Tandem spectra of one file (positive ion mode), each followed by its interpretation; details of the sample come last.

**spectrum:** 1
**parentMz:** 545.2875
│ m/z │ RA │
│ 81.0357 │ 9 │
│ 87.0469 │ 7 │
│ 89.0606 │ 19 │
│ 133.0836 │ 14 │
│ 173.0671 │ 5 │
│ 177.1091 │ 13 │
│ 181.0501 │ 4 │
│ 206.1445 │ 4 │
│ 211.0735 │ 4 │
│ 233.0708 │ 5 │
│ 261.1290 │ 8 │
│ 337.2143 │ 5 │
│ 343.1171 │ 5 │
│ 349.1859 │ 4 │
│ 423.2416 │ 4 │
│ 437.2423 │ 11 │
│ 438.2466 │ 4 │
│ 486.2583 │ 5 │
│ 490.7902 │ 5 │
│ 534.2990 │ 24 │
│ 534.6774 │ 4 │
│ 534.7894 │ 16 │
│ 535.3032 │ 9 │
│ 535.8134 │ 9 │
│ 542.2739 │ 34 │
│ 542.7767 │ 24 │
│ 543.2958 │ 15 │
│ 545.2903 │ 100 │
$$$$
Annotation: Best ion formula, uncertain: C32H42NaO6+. This ion alone may not settle the call. Much of the strong signal is not assigned to this ion. RT 3.3 min.

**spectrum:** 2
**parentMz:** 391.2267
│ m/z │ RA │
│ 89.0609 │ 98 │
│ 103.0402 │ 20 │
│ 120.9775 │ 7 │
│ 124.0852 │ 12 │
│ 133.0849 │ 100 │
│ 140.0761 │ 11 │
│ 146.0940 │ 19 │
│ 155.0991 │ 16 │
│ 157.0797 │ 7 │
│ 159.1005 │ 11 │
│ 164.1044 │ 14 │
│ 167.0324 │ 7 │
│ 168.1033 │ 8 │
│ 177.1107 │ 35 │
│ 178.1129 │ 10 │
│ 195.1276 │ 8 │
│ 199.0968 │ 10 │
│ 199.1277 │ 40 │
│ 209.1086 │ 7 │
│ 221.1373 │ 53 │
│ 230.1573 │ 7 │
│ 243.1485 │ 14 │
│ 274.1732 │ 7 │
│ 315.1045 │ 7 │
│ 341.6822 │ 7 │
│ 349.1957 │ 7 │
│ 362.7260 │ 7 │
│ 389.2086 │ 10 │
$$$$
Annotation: Reads as magnesium adduct ion (MgC14H36N2O7Na+). RT 3.3 min.

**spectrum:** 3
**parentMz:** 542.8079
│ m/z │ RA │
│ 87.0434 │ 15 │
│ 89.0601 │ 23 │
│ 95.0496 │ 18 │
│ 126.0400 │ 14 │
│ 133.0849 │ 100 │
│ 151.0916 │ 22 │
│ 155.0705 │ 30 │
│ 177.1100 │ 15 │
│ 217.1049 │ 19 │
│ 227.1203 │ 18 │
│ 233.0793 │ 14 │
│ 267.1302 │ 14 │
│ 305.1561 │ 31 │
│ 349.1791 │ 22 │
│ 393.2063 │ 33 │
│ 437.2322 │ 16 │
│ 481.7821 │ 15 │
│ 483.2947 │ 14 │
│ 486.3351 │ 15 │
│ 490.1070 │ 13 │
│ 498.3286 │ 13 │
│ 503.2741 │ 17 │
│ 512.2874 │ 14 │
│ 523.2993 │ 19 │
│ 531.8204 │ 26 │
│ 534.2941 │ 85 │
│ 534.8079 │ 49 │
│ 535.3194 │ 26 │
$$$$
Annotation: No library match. No formula scored well. Fragments with one fitting formula: 89.0601 C4H9O2+, 87.0434 C4H7O2+. RT 3.3 min.

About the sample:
Organism: Homo sapiens
Acquired on: maXis impact HD
This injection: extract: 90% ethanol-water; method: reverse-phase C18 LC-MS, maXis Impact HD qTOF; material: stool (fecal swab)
Dataset: American Gut Phase 1 - Metabolomics
